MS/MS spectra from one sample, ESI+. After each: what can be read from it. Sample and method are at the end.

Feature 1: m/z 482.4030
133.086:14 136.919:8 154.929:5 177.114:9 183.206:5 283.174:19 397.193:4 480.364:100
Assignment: Likely formula C25H52O7 ([M+NH4]+, ion C25H56NO7+). Some main peaks are unassigned, so the spectrum may be mixed. tR 9.1 min.

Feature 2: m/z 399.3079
311.292:15[C20H39O2+] 312.297:3 341.297:1 399.307:100[C21H44NaO5+ precursor]
Assignment: Tentatively 2-[2-[2-(2-tridecan-7-yloxyethoxy)ethoxy]ethoxy]ethanol, CCCCCCC(CCCCCC)OCCOCCOCCOCCO or a related isomer (C21H44O5, [M+Na]+). Class: Organooxygen compounds. Another ion of the same compound would help confirm this. Estimated probability 0.52. tR 9.1 min.

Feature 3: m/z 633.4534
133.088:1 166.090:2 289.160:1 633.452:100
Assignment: Ion formula C32H66NaO10+; adduct and structure open. Another ion of the same compound would help confirm this. tR 9.5 min.

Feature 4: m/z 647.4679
133.087:7[C6H13O3+] 144.076:6 166.091:3 377.217:4[C16H34NaO8+] 647.469:100[C33H68NaO10+ precursor]
Assignment: Likely formula C33H68O10 ([M+Na]+, ion C33H68NaO10+). This scan alone may not settle the call. Estimated probability 0.72. tR 9.9 min.
Possible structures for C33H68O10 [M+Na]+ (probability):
  17% CCCCCCCCCCCCCCCOCCOCCOCCOCCOCCOCCOCCOCCOCCO
  7% CCCCCCCCCCCCOCC(C)OCC(C)OCC(C)OCCOCCOCCOCCOCCOCCO
  6% CCCCCCCCCCCCCOCCOCCOCCOCCOCCOCCOCCOCCOCCOCC
  70% not listed

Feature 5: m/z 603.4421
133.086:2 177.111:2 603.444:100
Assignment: Likely formula C31H64O9 ([M+Na]+, ion C31H64NaO9+). This scan alone may not settle the call. Estimated probability 0.77. tR 9.9 min.
Possible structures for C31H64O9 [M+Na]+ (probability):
  12% CCCCCCCCCCCCCOCCOCCOCCOCCOCCOCCOCCOCCOCC
  4% CCCCCCCCCCCCCCCOCCOCCOCCOCCOCCOCCOCCOCCO
  3% CCCCCCCCCCCCOCC(C)OCC(C)OCC(C)OCCOCCOCCOCCOCCO
  81% not listed

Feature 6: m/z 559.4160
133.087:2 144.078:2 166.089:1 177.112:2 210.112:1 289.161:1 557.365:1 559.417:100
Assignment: Likely formula C29H60O8 ([M+Na]+, ion C29H60NaO8+). Estimated probability 0.76. tR 9.9 min.
Possible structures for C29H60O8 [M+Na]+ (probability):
  35% CCCCCCCCCCCCCOCCOCCOCCOCCOCCOCCOCCOCC
  18% CCCCCCCCCCCCCCCOCCOCCOCCOCCOCCOCCOCCO
  7% CCCCCCCCCCCCOCC(C)OCC(C)OCC(C)OCCOCCOCCOCCO
  4% CC(C)CCCC(C)CCCC(C)CCOCCOCCOCCOCCOCCOCCOCCO
  36% not listed

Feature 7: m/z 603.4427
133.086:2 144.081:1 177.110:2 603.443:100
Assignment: Ion formula probably C31H64NaO9+. This scan alone may not settle the call. tR 10.0 min.

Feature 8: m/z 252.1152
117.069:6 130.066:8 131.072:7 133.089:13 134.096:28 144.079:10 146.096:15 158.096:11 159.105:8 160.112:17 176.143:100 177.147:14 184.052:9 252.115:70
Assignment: Tentative formulas, best first: C14H19ClNO+, score 0.30; C12H18N3OS+, score 0.17. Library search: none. tR 14.1 min.

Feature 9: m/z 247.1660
107.061:8[C6H7N2+] 124.087:100[C6H10N3+] 125.091:5 148.087:35[C8H10N3+] 165.113:13[C8H13N4+] 189.113:5[C10H13N4+]
Assignment: Ion formula probably C12H19N6+. Estimated probability 0.74. tR 14.2 min.

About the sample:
Organism listed for the study: Homo sapiens
Acquired on: maXis
Preparation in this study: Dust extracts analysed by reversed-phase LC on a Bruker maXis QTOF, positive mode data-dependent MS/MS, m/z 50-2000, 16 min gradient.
Sample: health: no asthma; material: child mattress dust
Dataset: Mattress Dust
